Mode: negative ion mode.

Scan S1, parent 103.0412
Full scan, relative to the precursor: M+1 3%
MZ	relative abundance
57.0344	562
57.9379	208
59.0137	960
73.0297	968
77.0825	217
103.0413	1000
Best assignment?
No formula scored well. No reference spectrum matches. Observed at 17.6 min. CE 53.

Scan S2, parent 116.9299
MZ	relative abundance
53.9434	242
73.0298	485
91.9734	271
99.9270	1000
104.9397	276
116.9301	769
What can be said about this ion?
Likely inorganic or metal-containing ion. The spectrum may be mixed. Observed at 17.2 min. CE 53.

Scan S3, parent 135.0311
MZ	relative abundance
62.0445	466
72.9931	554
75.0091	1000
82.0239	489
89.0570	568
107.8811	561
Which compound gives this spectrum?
Best ion formula, uncertain: C5H3N4O-. Much of the strong signal is not assigned to this ion. The spectrum may be mixed. Observed at 17.4 min. CE 53.

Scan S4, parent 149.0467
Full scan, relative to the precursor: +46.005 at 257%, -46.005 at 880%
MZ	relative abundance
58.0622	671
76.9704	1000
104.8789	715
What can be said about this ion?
Best ion formula, uncertain: C6H5N4O-. This ion alone may not settle the call. Much of the strong signal is not assigned to this ion. Observed at 17.4 min. CE 53.

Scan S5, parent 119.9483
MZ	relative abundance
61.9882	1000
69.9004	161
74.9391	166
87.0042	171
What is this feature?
Likely inorganic or metal-containing ion. Observed at 17.4 min. CE 53.

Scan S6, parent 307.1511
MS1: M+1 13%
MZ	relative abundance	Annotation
55.0085	114
91.9756	173
135.8255	129
145.0996	1000	C6H13N2O2-
223.8455	150
Which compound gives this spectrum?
Likely formula C12H24N2O7 ([M-H]-, ion C12H23N2O7-). A better scan would help confirm this. Observed at 17.7 min. CE 53.
Structure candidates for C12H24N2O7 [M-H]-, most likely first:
  fructosyl-lysine, NC(CCCCNCC(=O)C(O)C(O)C(O)CO)C(=O)O (0.44)
  NCCCCC(NC1OC(CO)C(O)C(O)C1O)C(=O)O (0.07)
  NCCCCC(NCC1(O)OCC(O)C(O)C1O)C(=O)O (0.07)
  e-Fructoselysine, NC(CCCCNCC1(O)OC(CO)C(O)C1O)C(=O)O (0.04)
  something else (0.38)

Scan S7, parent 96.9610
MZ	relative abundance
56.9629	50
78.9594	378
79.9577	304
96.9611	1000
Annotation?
Likely inorganic or metal-containing ion. A better scan would help confirm this. Observed at 17.5 min. CE 53.

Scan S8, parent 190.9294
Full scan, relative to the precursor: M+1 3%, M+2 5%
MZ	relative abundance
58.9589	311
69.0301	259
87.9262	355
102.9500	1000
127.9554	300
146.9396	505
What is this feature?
Likely inorganic or metal-containing ion. Observed at 17.4 min. CE 53.

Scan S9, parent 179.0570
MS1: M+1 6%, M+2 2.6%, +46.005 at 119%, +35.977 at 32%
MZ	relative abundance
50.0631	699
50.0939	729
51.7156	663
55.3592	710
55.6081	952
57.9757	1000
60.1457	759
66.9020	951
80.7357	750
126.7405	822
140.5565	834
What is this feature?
Best ion formula, uncertain: C7H7N4O2-. A better scan would help confirm this. Much of the strong signal is not assigned to this ion. Observed at 17.5 min. CE 53.

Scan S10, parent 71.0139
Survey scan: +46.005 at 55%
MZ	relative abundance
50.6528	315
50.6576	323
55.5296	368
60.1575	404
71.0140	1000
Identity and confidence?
Best ion formula, uncertain: C3H3O2-. This ion alone may not settle the call. Much of the strong signal is not assigned to this ion. Observed at 17.2 min. CE 53.

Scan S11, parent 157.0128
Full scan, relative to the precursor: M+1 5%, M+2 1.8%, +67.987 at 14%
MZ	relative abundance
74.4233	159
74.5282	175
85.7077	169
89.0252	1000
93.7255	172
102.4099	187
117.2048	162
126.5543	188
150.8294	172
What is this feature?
Best ion formula, uncertain: C5H2N4NaO-. This ion alone may not settle the call. Much of the strong signal is not assigned to this ion. Observed at 17.6 min. CE 53.

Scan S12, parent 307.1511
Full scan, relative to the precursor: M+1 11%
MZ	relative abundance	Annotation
91.9746	191
95.0546	120
103.0203	149
145.0995	1000	C6H13N2O2-
Identity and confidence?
Best ion formula, uncertain: C12H23N2O7-. A better scan would help confirm this. Observed at 17.3 min. CE 53.
Structure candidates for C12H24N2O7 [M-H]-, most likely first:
  fructosyl-lysine, NC(CCCCNCC(=O)C(O)C(O)C(O)CO)C(=O)O (0.38)
  NCCCCC(NC1OC(CO)C(O)C(O)C1O)C(=O)O (0.18)
  NC(CCCCNC(C=O)C(O)C(O)C(O)CO)C(=O)O (0.04)
  something else (0.40)

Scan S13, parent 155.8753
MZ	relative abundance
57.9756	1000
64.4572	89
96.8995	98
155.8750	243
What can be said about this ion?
Likely inorganic or metal-containing ion. A better scan would help confirm this. Observed at 17.5 min. CE 53.

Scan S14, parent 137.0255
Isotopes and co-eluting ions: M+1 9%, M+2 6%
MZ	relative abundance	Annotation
56.2454	182
93.0355	1000	C6H5O-
107.4990	184
107.5913	187
113.0968	175
Best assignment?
Likely formula C7H6O3 ([M-H]-, ion C7H5O3-). Observed at 17.3 min. CE 53.

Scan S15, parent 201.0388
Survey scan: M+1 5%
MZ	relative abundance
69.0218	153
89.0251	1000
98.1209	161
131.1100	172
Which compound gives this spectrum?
Best ion formula, uncertain: C7H6N4NaO2-. This ion alone may not settle the call. Observed at 17.5 min. CE 53.

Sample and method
Sample origin: Rattus norvegicus
Mass spectrometer: Thermo Q Exactive Orbitrap
Preparation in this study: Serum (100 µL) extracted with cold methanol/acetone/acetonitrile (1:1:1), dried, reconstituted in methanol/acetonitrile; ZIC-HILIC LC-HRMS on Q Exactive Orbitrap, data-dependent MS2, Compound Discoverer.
Health: control (group housed)
Material: serum
Time: 3 weeks treatment
Treatment: fluoxetine
Dose: 15 mg/kg/day
Project: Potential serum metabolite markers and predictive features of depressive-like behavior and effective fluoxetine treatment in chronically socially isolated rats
